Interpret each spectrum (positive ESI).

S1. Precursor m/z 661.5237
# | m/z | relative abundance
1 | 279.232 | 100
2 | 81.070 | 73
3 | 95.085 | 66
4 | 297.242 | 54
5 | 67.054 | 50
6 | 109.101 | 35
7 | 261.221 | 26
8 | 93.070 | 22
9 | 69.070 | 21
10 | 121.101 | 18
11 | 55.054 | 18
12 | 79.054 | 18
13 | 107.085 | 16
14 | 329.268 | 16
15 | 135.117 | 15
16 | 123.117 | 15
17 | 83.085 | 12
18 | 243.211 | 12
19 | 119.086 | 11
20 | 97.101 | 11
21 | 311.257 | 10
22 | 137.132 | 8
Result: Best ion formula, uncertain: C37H73O9+. This ion alone may not settle the call. tR 426 s.
Fragment ions: 55.054: C4H7+; 67.054: C5H7+; 69.070: C5H9+; 79.054: C6H7+; 81.070: C6H9+; 83.085: C6H11+; 93.070: C7H9+; 95.085: C7H11+; 97.101: C7H13+; 107.085: C8H11+; 109.101: C8H13+; 119.086: C9H11+; 121.101: C9H13+; 123.117: C9H15+; 135.117: C10H15+; 137.132: C10H17+; 243.211: C18H27+; 261.221: C18H29O+; 279.232: C18H31O2+; 297.242: C18H33O3+; 311.257: C19H35O3+; 329.268: C19H37O4+

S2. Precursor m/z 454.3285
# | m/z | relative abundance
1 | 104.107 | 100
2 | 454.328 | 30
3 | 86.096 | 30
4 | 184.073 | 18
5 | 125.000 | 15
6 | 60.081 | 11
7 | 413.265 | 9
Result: Probably LPC O-14:0, C22H48NO6P, as [M+H]+. tR 427 s.
Fragment ions: 60.081: C3H10N+; 86.096: C5H12N+; 104.107: C5H14NO+; 125.000: C2H6O4P+; 184.073: C5H15NO4P+; 454.328: precursor

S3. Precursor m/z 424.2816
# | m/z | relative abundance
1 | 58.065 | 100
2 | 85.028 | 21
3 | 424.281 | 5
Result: Candidate ion formulas, none certain: C20H43NO6P+ (95% of fragment height). If right, neutral C20H42NO6P, [M+H]+. Assuming C20H43NO6P+: fragments: 85.028 C4H5O2+, 58.065 C3H8N+. tR 427 s.

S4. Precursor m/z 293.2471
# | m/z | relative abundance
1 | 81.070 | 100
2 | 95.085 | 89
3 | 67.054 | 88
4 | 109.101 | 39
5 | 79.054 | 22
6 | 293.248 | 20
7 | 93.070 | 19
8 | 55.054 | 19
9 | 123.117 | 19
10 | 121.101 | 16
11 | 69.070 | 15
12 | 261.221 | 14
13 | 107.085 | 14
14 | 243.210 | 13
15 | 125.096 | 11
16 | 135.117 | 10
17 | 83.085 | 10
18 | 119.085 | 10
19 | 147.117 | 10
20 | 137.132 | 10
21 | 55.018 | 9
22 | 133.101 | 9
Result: Tentatively the lipid FA 18:3 methyl ester (C19H32O2, [M+H]+). tR 427 s.
Fragment ions: 55.018: C3H3O+; 55.054: C4H7+; 67.054: C5H7+; 69.070: C5H9+; 79.054: C6H7+; 81.070: C6H9+; 83.085: C6H11+; 93.070: C7H9+; 95.085: C7H11+; 107.085: C8H11+; 109.101: C8H13+; 119.085: C9H11+; 121.101: C9H13+; 123.117: C9H15+; 125.096: C8H13O+; 133.101: C10H13+; 135.117: C10H15+; 137.132: C10H17+; 147.117: C11H15+; 243.210: C18H27+; 261.221: C18H29O+; 293.248: precursor

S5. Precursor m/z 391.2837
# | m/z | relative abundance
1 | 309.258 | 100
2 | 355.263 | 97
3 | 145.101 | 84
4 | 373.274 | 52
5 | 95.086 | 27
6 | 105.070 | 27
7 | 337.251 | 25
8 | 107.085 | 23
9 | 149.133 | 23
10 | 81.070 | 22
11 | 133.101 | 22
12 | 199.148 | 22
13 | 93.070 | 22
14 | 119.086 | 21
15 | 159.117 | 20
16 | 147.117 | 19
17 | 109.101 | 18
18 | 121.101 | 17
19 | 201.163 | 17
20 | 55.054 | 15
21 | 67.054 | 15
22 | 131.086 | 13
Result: Likely formula C24H38O4 ([M+H]+, ion C24H39O4+). Likely class: Steroids and steroid derivatives. tR 430 s.
Fragment ions: 55.054: C4H7+; 67.054: C5H7+; 81.070: C6H9+; 93.070: C7H9+; 95.086: C7H11+; 105.070: C8H9+; 107.085: C8H11+; 109.101: C8H13+; 119.086: C9H11+; 121.101: C9H13+; 131.086: C10H11+; 133.101: C10H13+; 145.101: C11H13+; 147.117: C11H15+; 149.133: C11H17+; 159.117: C12H15+; 199.148: C15H19+; 201.163: C15H21+; 309.258: C23H33+; 337.251: C24H33O+; 355.263: C24H35O2+; 373.274: C24H37O3+
Chance of each structure for C24H38O4 [M+H]+: 30% Apocholic acid, CC(CCC(=O)O)C1CCC2=C3CCC4CC(O)CCC4(C)C3CC(O)C21C; 8% CC(CCC(=O)O)C1CCC2C3CCC4CCCCC4(C)C3C(=O)C(O)C12C; 6% 3beta-Hydroxy-11-oxo-5beta-cholan-24-oic Acid, CC(CCC(=O)O)C1CCC2C3CCC4CC(O)CCC4(C)C3C(=O)CC12C; 4% 3a,7k-chenodeoxy-cholic-acid, CC(CCC(=O)O)C1CCC2C3C(=O)CC4CC(O)CCC4(C)C3CCC12C; 52% none of these

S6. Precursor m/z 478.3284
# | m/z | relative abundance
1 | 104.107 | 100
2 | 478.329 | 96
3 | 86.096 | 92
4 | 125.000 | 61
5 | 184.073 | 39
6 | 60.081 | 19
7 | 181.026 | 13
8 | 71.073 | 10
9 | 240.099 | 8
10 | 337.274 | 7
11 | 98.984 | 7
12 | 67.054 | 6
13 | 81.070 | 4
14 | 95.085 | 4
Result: Tentatively the lipid LPC O-16:2 (C24H48NO6P, [M+H]+). tR 434 s.
Fragment ions: 60.081: C3H10N+; 67.054: C5H7+; 81.070: C6H9+; 86.096: C5H12N+; 95.085: C7H11+; 98.984: H4O4P+; 104.107: C5H14NO+; 125.000: C2H6O4P+; 181.026: C5H10O5P+; 184.073: C5H15NO4P+; 240.099: C8H19NO5P+; 337.274: C21H37O3+; 478.329: precursor

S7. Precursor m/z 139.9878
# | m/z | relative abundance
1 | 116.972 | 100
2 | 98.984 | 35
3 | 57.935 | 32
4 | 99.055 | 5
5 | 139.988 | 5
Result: Reads as inorganic or metal-containing ion. tR 434 s.

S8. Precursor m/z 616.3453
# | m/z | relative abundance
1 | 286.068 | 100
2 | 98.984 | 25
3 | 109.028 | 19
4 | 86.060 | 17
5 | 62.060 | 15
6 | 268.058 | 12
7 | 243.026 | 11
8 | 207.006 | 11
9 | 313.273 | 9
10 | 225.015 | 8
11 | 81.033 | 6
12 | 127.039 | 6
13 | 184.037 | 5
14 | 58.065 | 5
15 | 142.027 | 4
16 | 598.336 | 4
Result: Likely formula C27H54NO12P ([M+H]+, ion C27H55NO12P+). tR 437 s.
Fragment ions: 58.065: C3H8N+; 62.060: C2H8NO+; 81.033: C5H5O+; 86.060: C4H8NO+; 98.984: H4O4P+; 109.028: C6H5O2+; 127.039: C6H7O3+; 142.027: C2H9NO4P+; 184.037: C4H11NO5P+; 207.006: C6H8O6P+; 225.015: C6H10O7P+; 243.026: C6H12O8P+; 268.058: C8H15NO7P+; 286.068: C8H17NO8P+; 313.273: C19H37O3+; 598.336: C27H53NO11P+
Chance of each structure for C27H54NO12P [M+H]+: 17% CCCCCCCCCCCCCCCC(=O)OCC(O)COC1OC(COP(=O)(O)OCCN)C(O)C(O)C1O (in silico); 83% none of these

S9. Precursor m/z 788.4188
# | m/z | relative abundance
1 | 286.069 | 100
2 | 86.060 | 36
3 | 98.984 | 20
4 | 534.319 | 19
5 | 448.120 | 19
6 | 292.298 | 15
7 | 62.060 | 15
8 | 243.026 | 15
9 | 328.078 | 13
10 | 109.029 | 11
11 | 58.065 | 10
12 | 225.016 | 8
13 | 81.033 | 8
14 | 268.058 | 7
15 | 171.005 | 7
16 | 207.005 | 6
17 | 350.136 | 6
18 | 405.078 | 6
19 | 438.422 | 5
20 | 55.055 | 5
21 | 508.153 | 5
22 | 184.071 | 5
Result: Fragments with one fitting formula: 109.029 C6H5O2+, 86.060 C4H8NO+, 81.033 C5H5O+, 62.060 C2H8NO+, 58.065 C3H8N+, 55.055 C4H7+. tR 439 s.

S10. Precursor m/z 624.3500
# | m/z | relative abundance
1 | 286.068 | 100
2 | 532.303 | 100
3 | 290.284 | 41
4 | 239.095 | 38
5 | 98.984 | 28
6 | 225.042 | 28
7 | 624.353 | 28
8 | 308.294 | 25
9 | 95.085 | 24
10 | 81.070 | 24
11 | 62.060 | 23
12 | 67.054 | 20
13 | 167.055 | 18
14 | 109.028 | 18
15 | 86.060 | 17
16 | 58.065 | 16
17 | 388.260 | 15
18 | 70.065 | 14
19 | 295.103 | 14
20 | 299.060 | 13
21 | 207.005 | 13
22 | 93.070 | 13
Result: Fragments with one fitting formula: 109.028 C6H5O2+, 95.085 C7H11+, 93.070 C7H9+, 86.060 C4H8NO+, 81.070 C6H9+, 70.065 C4H8N+, 67.054 C5H7+, 62.060 C2H8NO+, 58.065 C3H8N+. tR 440 s.

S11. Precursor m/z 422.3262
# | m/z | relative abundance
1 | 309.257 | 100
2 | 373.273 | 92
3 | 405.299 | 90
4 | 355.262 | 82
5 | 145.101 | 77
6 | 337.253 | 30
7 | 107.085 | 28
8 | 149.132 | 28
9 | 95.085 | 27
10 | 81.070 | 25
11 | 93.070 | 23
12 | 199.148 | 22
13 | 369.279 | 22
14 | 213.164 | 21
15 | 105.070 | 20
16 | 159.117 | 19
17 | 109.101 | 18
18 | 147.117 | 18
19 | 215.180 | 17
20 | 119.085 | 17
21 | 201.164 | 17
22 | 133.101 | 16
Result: [M+NH4]+ of C25H40O4; probably methyl (3alpha)-3-hydroxy-12-oxocholan-24-oate, COC(=O)CCC(C)C1CCC2C3CCC4CC(O)CCC4(C)C3CC(=O)C12C or a near isomer. Likely class: Steroids and steroid derivatives. tR 440 s.
Fragment ions: 81.070: C6H9+; 93.070: C7H9+; 95.085: C7H11+; 105.070: C8H9+; 107.085: C8H11+; 109.101: C8H13+; 119.085: C9H11+; 133.101: C10H13+; 145.101: C11H13+; 147.117: C11H15+; 149.132: C11H17+; 159.117: C12H15+; 199.148: C15H19+; 201.164: C15H21+; 213.164: C16H21+; 215.180: C16H23+; 309.257: C23H33+; 337.253: C24H33O+; 355.262: C24H35O2+; 369.279: C25H37O2+; 373.273: C24H37O3+; 405.299: C25H41O4+
Chance of each structure for C25H40O4 [M+NH4]+: 35% methyl (3alpha)-3-hydroxy-12-oxocholan-24-oate, COC(=O)CCC(C)C1CCC2C3CCC4CC(O)CCC4(C)C3CC(=O)C12C; 9% COC1CCC2(C)C(CCC3C2CC(=O)C2(C)C(C(C)CCC(=O)O)CCC32)C1; 3% COC(=O)CCC(C)C1CCC2C3CCC4CCCCC4(C)C3C(O)C(=O)C12C; 53% none of these

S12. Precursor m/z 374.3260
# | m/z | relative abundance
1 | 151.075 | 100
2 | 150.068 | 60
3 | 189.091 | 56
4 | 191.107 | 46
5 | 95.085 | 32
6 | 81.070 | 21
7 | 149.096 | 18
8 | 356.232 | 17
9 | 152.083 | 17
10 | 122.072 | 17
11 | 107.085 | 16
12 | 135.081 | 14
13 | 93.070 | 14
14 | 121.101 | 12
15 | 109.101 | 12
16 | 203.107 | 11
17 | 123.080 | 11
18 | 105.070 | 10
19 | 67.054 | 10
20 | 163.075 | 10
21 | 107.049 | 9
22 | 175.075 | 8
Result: Best ion formula, uncertain: C21H44NO4+. Likely class: Carboxylic acids and derivatives. A better scan would help confirm this. tR 441 s.
Fragment ions: 67.054: C5H7+; 81.070: C6H9+; 93.070: C7H9+; 95.085: C7H11+; 105.070: C8H9+; 107.049: C7H7O+; 107.085: C8H11+; 109.101: C8H13+; 121.101: C9H13+; 122.072: C8H10O+•; 123.080: C8H11O+; 135.081: C9H11O+; 149.096: C10H13O+; 151.075: C9H11O2+; 152.083: C9H12O2+•

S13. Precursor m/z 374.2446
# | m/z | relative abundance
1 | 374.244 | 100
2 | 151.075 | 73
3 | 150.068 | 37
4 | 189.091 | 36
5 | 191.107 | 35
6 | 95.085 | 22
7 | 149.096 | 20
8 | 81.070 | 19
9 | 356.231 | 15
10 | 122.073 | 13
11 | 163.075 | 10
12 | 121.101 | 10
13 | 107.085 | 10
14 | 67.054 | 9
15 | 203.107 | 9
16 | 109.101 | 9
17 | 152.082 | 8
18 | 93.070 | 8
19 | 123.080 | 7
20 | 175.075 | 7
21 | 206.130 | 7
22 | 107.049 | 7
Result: Candidate ion formulas, none certain: C19H37NO4P+ (92% of fragment height); C21H32N3O3+ (92% of fragment height). Fragments with one fitting formula: 149.096 C10H13O+, 123.080 C8H11O+, 121.101 C9H13+, 109.101 C8H13+, 107.085 C8H11+, 107.049 C7H7O+, 95.085 C7H11+, 93.070 C7H9+, 81.070 C6H9+, 67.054 C5H7+. tR 441 s.

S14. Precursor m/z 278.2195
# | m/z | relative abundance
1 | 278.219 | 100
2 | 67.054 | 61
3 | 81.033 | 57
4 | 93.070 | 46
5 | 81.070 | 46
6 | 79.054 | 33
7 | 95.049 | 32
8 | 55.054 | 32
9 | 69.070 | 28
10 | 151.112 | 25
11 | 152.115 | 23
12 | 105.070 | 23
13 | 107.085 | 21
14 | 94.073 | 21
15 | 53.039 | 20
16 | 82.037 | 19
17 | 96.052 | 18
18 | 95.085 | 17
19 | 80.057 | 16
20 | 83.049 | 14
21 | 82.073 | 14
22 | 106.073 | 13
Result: The ion is C18H29O2+. Likely class: Fatty Acyls. The selected precursor is its M+1 isotope peak. tR 447 s.

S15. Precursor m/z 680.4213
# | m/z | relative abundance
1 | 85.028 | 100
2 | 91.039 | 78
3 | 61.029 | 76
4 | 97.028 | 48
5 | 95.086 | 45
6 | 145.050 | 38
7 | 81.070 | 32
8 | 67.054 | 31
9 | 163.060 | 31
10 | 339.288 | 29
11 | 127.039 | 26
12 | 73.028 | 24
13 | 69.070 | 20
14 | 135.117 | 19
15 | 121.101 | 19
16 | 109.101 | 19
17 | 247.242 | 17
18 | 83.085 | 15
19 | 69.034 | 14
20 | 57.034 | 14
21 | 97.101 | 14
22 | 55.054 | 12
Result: Best ion formula, uncertain: C33H62NO13+. tR 450 s.
Fragment ions: 55.054: C4H7+; 57.034: C3H5O+; 61.029: C2H5O2+; 67.054: C5H7+; 69.034: C4H5O+; 69.070: C5H9+; 73.028: C3H5O2+; 81.070: C6H9+; 83.085: C6H11+; 85.028: C4H5O2+; 91.039: C3H7O3+; 95.086: C7H11+; 97.028: C5H5O2+; 97.101: C7H13+; 109.101: C8H13+; 121.101: C9H13+; 127.039: C6H7O3+; 135.117: C10H15+; 145.050: C6H9O4+; 163.060: C6H11O5+; 247.242: C18H31+; 339.288: C21H39O3+

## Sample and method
Species: Mus musculus
Instrument: Q Exactive
Preparation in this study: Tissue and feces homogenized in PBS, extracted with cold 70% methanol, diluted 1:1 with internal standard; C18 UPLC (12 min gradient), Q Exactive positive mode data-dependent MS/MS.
Material: feces
Extract: 70% methanol
Genotype: Baat knockout
Project: BAAT knockout mouse metabolome
